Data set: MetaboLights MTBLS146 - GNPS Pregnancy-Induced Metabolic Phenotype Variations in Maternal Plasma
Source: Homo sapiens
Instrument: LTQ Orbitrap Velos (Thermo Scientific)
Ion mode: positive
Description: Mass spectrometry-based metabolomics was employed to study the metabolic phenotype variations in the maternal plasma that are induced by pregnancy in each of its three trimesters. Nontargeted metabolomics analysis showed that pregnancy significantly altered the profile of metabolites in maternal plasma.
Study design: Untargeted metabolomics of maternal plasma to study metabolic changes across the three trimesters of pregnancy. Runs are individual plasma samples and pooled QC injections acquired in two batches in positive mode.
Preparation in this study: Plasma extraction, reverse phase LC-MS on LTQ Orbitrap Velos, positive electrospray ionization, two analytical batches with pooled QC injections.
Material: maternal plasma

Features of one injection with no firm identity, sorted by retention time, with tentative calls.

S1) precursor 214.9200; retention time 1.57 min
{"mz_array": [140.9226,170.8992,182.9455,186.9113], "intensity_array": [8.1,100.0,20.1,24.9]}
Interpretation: Reads as inorganic or metal-containing ion. (p = 0.80)

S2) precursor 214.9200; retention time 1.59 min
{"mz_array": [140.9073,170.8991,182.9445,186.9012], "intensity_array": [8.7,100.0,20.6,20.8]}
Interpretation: Reads as inorganic or metal-containing ion. A better scan would help confirm this. (p = 0.78)

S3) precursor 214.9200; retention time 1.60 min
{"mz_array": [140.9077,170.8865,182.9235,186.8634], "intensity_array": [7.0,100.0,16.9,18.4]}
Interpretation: Reads as inorganic or metal-containing ion. A better scan would help confirm this. (p = 0.78)

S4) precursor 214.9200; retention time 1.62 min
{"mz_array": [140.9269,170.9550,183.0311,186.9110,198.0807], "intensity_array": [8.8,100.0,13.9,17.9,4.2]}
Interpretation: Reads as inorganic or metal-containing ion. A better scan would help confirm this. (p = 0.78)

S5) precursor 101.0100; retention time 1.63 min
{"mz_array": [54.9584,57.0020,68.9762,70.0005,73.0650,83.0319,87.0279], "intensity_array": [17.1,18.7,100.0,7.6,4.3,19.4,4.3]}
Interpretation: Reads as inorganic or metal-containing ion. A better scan would help confirm this. (p = 0.78)

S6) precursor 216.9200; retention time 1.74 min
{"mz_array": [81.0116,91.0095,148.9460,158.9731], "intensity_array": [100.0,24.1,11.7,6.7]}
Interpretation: Reads as inorganic or metal-containing ion. A better scan would help confirm this. (p = 0.78)

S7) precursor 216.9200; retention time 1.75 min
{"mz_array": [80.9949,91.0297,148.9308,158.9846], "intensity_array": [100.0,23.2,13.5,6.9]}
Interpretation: Reads as inorganic or metal-containing ion. A better scan would help confirm this. (p = 0.78)

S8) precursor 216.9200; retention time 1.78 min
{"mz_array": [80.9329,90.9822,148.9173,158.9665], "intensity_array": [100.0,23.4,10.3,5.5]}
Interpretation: Reads as inorganic or metal-containing ion. (p = 0.80)

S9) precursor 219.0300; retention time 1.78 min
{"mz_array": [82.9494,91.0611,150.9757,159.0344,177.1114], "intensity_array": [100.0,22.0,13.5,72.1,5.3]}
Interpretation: Reads as inorganic or metal-containing ion. A better scan would help confirm this. (p = 0.78)

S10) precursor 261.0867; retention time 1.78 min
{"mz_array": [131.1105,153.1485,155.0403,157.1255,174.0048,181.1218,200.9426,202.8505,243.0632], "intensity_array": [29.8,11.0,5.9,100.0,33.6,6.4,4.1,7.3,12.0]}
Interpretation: Composition C8H18N2NaO4S+; not identified further. A better scan would help confirm this. Much of the strong signal is not assigned to this ion.

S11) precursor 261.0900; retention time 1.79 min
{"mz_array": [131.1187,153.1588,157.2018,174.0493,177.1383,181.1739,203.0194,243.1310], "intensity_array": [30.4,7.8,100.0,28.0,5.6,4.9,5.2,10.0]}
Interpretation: Composition C8H18N2NaO4S+; not identified further. A better scan would help confirm this. Much of the strong signal is not assigned to this ion.

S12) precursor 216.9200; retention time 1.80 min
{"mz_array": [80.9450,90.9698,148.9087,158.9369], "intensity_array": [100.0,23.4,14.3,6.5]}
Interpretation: Reads as inorganic or metal-containing ion. (p = 0.65)

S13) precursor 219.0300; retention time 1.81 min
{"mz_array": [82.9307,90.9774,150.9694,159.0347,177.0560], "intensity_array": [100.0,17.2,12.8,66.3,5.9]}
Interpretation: Reads as inorganic or metal-containing ion. A better scan would help confirm this. (p = 0.78)

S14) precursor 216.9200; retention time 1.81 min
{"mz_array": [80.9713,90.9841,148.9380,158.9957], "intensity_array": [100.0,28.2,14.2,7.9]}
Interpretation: Reads as inorganic or metal-containing ion. (p = 0.80)

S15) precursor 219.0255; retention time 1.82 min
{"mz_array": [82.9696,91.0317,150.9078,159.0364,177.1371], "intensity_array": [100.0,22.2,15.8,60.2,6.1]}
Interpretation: Reads as inorganic or metal-containing ion. A better scan would help confirm this. (p = 0.78)
